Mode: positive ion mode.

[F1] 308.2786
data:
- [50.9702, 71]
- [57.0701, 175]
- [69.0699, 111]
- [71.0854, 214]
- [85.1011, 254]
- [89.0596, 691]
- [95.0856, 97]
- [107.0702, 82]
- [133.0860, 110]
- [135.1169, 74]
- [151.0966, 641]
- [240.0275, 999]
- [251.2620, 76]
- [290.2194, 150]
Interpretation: Tentative composition C16H38NO4+. This ion alone may not settle the call. RT 1174 s.
Peaks:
  57.0701: C4H9+
  69.0699: C5H9+
  71.0854: C5H11+
  85.1011: C6H13+
  95.0856: C7H11+
  107.0702: C4H11O3+
  135.1169: C10H15+
  151.0966: C6H15O4+

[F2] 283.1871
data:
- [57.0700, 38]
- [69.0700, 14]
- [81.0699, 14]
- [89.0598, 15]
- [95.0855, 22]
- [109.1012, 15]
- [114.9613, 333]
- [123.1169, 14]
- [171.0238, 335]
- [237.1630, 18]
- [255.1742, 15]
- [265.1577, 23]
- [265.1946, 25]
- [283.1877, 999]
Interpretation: Tentative composition C11H27N2O6+. This spectrum alone may not be enough to confirm it. RT 1172 s.

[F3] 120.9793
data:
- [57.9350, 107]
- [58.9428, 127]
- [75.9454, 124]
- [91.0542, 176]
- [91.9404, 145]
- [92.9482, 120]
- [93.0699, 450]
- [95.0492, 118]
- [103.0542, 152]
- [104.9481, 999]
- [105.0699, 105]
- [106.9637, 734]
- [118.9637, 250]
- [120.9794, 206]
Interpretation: Likely inorganic or metal-containing ion. RT 1170 s.

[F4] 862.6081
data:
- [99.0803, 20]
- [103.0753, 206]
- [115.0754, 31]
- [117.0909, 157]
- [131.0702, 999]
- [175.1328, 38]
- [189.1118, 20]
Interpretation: Tentative composition C42H88NO16+. RT 1167 s.
Peaks:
  103.0753: C5H11O2+
  117.0909: C6H13O2+
  131.0702: C6H11O3+
Chance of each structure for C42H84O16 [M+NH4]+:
  CC(O)COC(C)COC(C)COC(C)COC(C)COC(C)COC(C)COC(C)COC(C)COC(C)COC(C)COC(C)COC(C)COC(C)C(=O)O (in silico): 0.08
  CC(O)COC(C)COC(C)COC(C)COC(C)COC(C)COC(C)COC(C)COC(C)COC(C)COC(C)COC(C)COC(C)COCCC(=O)O: 0.05
  not listed: 0.87

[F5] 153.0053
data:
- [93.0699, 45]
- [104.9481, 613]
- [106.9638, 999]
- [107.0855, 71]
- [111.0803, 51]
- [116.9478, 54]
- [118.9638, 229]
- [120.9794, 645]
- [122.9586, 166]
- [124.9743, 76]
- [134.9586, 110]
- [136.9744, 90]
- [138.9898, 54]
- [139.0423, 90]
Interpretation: Likely inorganic or metal-containing ion. RT 1163 s.

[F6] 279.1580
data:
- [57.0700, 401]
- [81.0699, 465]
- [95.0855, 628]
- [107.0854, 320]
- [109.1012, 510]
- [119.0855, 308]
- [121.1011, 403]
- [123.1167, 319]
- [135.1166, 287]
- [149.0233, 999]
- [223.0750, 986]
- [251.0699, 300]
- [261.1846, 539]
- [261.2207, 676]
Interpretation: Tentative composition C16H23O4+. RT 1167 s.
Peaks:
  57.0700: C4H9+
  81.0699: C6H9+
  95.0855: C7H11+
  107.0854: C8H11+
  109.1012: C8H13+
  119.0855: C9H11+
  121.1011: C9H13+
  123.1167: C9H15+
  135.1166: C10H15+
  149.0233: C8H5O3+
Chance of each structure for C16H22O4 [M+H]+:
  Dibutyl phthalate, CCCCOC(=O)c1ccccc1C(=O)OCCCC: 0.10
  not listed: 0.90

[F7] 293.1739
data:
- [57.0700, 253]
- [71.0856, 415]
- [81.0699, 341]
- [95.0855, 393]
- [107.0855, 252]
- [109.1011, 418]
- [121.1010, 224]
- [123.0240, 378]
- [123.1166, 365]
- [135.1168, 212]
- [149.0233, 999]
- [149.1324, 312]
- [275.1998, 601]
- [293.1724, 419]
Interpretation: Tentative composition C17H25O4+. RT 1166 s.
Peaks:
  57.0700: C4H9+
  71.0856: C5H11+
  81.0699: C6H9+
  95.0855: C7H11+
  107.0855: C8H11+
  109.1011: C8H13+
  121.1010: C9H13+
  123.1166: C9H15+
  135.1168: C10H15+
  149.0233: C8H5O3+
  149.1324: C11H17+
  293.1724: precursor

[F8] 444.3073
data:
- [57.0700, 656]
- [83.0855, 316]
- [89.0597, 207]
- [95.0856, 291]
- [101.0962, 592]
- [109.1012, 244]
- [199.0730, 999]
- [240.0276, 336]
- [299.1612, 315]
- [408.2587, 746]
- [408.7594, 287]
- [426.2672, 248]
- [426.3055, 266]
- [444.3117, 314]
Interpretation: Likely formula C20H43O7P ([M+NH4]+, ion C20H47NO7P+). This scan alone may not settle the call. RT 1163 s.
Peaks:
  57.0700: C4H9+
  83.0855: C6H11+
  89.0597: C4H9O2+
  95.0856: C7H11+
  101.0962: C6H13O+
  109.1012: C8H13+
  199.0730: C6H16O5P+
  299.1612: C12H28O6P+
  444.3117: precursor

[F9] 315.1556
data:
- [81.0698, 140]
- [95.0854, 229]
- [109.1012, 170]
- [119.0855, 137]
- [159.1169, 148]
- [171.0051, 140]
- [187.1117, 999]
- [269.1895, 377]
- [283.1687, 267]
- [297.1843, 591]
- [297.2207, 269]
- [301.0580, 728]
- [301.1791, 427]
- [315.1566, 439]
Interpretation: Likely formula C17H24O4 ([M+Na]+, ion C17H24NaO4+). RT 1167 s.
Peaks:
  81.0698: C6H9+
  95.0854: C7H11+
  109.1012: C8H13+
  119.0855: C9H11+
  159.1169: C12H15+
  187.1117: C13H15O+
  315.1566: precursor

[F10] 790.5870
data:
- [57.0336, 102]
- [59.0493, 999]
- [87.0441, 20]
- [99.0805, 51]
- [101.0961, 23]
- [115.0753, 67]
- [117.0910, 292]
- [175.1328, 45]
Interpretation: Likely CC(O)COC(C)COC(C)COC(C)COC(C)COC(C)COC(C)COC(C)COC(C)COC(C)COC(C)COC(C)COC(C)CO (C39H80O14, [M+NH4]+). RT 1165 s.
Peaks:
  57.0336: C3H5O+
  59.0493: C3H7O+
  99.0805: C6H11O+
  115.0753: C6H11O2+
  117.0910: C6H13O2+
  175.1328: C9H19O3+
Chance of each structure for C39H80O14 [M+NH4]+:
  CC(O)COC(C)COC(C)COC(C)COC(C)COC(C)COC(C)COC(C)COC(C)COC(C)COC(C)COC(C)COC(C)CO: 0.77
  not listed: 0.23

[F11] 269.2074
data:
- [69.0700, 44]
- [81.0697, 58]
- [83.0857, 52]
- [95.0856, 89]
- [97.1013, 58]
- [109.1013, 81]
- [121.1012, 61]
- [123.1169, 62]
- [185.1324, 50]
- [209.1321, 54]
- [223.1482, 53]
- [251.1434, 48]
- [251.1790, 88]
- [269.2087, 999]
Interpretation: Low-mass fragments fit 69.0700 C5H9+. RT 1173 s.

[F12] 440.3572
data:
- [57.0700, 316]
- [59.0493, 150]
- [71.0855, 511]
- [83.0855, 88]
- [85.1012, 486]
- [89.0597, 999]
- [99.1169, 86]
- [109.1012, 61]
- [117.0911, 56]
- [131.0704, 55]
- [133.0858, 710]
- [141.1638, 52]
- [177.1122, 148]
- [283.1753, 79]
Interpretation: [M+NH4]+ of C22H46O7; a weak lead is CCCCCCCCCCOCCOCCOCCOCCOCCOCCO or something close to it. Class: Organooxygen compounds. RT 1167 s.
Peaks:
  57.0700: C4H9+
  59.0493: C3H7O+
  71.0855: C5H11+
  83.0855: C6H11+
  85.1012: C6H13+
  89.0597: C4H9O2+
  99.1169: C7H15+
  109.1012: C8H13+
  117.0911: C6H13O2+
  131.0704: C6H11O3+
  133.0858: C6H13O3+
  141.1638: C10H21+
  177.1122: C8H17O4+
  283.1753: C12H27O7+
Chance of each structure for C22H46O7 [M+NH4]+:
  CCCCCCCCCCOCCOCCOCCOCCOCCOCCO: 0.61
  CC(C)CCCCCCCOCCOCCOCCOCCOCCOCCO: 0.06
  not listed: 0.33

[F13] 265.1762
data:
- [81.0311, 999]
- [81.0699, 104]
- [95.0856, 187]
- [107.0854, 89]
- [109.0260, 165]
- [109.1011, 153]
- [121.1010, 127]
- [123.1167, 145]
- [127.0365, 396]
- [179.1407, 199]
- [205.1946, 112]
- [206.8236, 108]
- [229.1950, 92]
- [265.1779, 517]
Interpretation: Low-mass fragments fit 123.1167 C9H15+, 109.1011 C8H13+, 95.0856 C7H11+, 81.0699 C6H9+. RT 1172 s.

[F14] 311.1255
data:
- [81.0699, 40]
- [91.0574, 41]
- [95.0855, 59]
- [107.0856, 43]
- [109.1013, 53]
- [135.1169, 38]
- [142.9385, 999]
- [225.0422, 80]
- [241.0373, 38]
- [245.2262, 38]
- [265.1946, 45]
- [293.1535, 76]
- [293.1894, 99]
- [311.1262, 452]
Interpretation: Tentative composition C17H20NaO4+. This ion alone may not settle the call. RT 1166 s.

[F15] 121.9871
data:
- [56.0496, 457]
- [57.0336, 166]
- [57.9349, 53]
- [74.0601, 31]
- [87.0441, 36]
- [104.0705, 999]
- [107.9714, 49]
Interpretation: Likely inorganic or metal-containing ion. This scan alone may not settle the call. RT 1168 s.

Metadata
Instrument: Q Exactive HF
Extract: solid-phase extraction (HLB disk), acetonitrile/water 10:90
Material: river surface water
Setting: river, Luxembourg monitoring
Method: LC-HRMS Q Exactive HF, positive mode
Title: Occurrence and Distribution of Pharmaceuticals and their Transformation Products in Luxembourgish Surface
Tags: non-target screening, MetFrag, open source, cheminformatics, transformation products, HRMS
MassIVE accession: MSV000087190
